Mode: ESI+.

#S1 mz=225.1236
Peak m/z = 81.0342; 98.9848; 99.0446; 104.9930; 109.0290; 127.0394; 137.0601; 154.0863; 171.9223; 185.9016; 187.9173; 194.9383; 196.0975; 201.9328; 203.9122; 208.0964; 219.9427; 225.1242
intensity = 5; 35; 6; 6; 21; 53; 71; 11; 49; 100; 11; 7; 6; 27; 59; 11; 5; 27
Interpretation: Ion formula probably C11H17N2O3+. Much of the strong signal is not assigned to this ion. tR 41 s.

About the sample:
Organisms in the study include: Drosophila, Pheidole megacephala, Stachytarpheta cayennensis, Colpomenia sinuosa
Acquired on: Q Exactive
Material: insect
Extract: methanol-water (4:1)
Latitude and longitude as deposited: 21.62 N, 158.02 W
Method: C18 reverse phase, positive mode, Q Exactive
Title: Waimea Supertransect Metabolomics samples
